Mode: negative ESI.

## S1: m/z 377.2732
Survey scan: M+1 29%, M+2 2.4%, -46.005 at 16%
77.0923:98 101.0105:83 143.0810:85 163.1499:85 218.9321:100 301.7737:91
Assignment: Tentative composition C20H41O4S-. Another ion of the same compound would help confirm this. Some main peaks are unassigned, so the spectrum may be mixed. RT 2.7 min. Collision energy 40.

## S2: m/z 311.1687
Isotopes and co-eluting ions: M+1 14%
93.0833:6 151.1825:6 183.0114:36[C8H7O3S-] 301.7922:10 311.1690:100[C17H27O3S- (precursor)]
Assignment: Tentative composition C17H27O3S-. RT 2.7 min. Collision energy 40.
Ranked candidates for C17H28O3S [M-H]-: C11-LAS, CCCCCCC(CCCC)c1ccc(S(=O)(=O)O)cc1, p=0.25; 4-undecan-3-ylbenzenesulfonic acid, CCCCCCCCC(CC)c1ccc(S(=O)(=O)O)cc1, p=0.03; not listed, p=0.72

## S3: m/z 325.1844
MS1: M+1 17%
51.8966:8 183.0114:41[C8H7O3S-] 258.3206:5 301.7857:13 313.8835:7 325.1845:100[C18H29O3S- (precursor)]
Assignment: Tentative composition C18H29O3S-. RT 2.7 min. Collision energy 40.
Ranked candidates for C18H30O3S [M-H]-: Dodecylbenzenesulfonic acid, CCCCCCCCCCCCc1ccc(S(=O)(=O)O)cc1, p=0.30; not listed, p=0.70

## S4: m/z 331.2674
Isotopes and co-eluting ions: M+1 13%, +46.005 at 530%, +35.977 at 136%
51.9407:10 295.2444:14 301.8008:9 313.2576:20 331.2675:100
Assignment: Tentative composition C19H39O2S-. A better scan would help confirm this. RT 2.7 min. Collision energy 40.

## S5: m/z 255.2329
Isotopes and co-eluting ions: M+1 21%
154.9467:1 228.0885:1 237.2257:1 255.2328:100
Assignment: Tentative composition C16H31O2-. A better scan would help confirm this. RT 2.7 min. Collision energy 40.

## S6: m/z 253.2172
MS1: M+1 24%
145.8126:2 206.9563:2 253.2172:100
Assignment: Tentative composition C16H29O2-. A better scan would help confirm this. RT 2.7 min. Collision energy 40.

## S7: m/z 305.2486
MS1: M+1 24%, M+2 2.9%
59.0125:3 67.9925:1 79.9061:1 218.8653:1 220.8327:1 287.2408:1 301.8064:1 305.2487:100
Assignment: Tentative composition C20H33O2-. A better scan would help confirm this. RT 2.7 min. Collision energy 40.

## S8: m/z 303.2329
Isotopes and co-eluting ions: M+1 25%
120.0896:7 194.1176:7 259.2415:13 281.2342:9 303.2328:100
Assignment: Tentative composition C20H31O2-. A better scan would help confirm this. RT 2.7 min. Collision energy 40.

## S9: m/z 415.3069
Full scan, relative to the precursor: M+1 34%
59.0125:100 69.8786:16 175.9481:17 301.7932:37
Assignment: Tentative composition C23H43O6-. RT 2.7 min. Collision energy 40.

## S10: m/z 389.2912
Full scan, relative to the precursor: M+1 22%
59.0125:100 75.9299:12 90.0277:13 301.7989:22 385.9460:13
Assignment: Tentative composition C21H41O6-. A better scan would help confirm this. RT 2.8 min. Collision energy 40.

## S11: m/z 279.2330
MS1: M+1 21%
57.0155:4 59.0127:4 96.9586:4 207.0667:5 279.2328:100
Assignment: Tentative composition C18H31O2-. A better scan would help confirm this. RT 2.8 min. Collision energy 40.

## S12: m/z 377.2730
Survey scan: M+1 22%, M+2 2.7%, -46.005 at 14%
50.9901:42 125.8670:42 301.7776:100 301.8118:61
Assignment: Tentative composition C20H41O4S-. Another ion of the same compound would help confirm this. Some main peaks are unassigned, so the spectrum may be mixed. RT 2.8 min. Collision energy 40.

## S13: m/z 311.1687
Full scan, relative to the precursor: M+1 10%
51.0050:5 170.8544:4 180.0043:5 183.0111:40[C8H7O3S-] 215.2382:5 301.8047:13 311.1685:100[C17H27O3S- (precursor)]
Assignment: Ion C17H27O3S-, likely [M-H]- of C17H28O3S; structure open. Likely class: Benzene and substituted derivatives. A better scan would help confirm this. RT 2.8 min. Collision energy 40.
Ranked candidates for C17H28O3S [M-H]-: 4-undecan-3-ylbenzenesulfonic acid, CCCCCCCCC(CC)c1ccc(S(=O)(=O)O)cc1, p=0.12; 4-undecan-6-ylbenzenesulfonic acid, CCCCCC(CCCCC)c1ccc(S(=O)(=O)O)cc1, p=0.10; C11-LAS, CCCCCCC(CCCC)c1ccc(S(=O)(=O)O)cc1, p=0.06; 4-undecan-2-ylbenzenesulfonic acid, CCCCCCCCCC(C)c1ccc(S(=O)(=O)O)cc1, p=0.06; not listed, p=0.66

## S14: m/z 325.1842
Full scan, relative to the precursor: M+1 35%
59.8984:5 65.9549:5 133.0255:5 183.0112:44[C8H7O3S-] 301.7976:10 325.1841:100[C18H29O3S- (precursor)]
Assignment: Tentatively 4-dodecan-3-ylbenzenesulfonic acid, CCCCCCCCCC(CC)c1ccc(S(=O)(=O)O)cc1 or a related isomer (C18H30O3S, [M-H]-). Likely class: Benzene and substituted derivatives. A better scan would help confirm this. RT 2.8 min. Collision energy 40.
Ranked candidates for C18H30O3S [M-H]-: 4-dodecan-3-ylbenzenesulfonic acid, CCCCCCCCCC(CC)c1ccc(S(=O)(=O)O)cc1, p=0.22; Dodecylbenzenesulfonic acid, CCCCCCCCCCCCc1ccc(S(=O)(=O)O)cc1, p=0.07; 4-dodecan-4-ylbenzenesulfonic acid, CCCCCCCCC(CCC)c1ccc(S(=O)(=O)O)cc1, p=0.05; 4-dodecan-6-ylbenzenesulfonic acid, CCCCCCC(CCCCC)c1ccc(S(=O)(=O)O)cc1, p=0.05; 4-dodecan-5-ylbenzenesulfonic acid, CCCCCCCC(CCCC)c1ccc(S(=O)(=O)O)cc1, p=0.05; not listed, p=0.56

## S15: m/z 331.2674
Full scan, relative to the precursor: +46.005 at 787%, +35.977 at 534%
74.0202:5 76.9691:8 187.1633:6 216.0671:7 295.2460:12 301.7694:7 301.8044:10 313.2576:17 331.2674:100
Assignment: Tentative composition C19H39O2S-. A better scan would help confirm this. RT 2.8 min. Collision energy 40.

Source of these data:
Species: Homo sapiens
Acquired on: Thermo Q Exactive HF hybrid Orbitrap
Treatment: mock infection (DMEM only)
Time: 4 days
Strain: A549
Material: A549 cells
Study: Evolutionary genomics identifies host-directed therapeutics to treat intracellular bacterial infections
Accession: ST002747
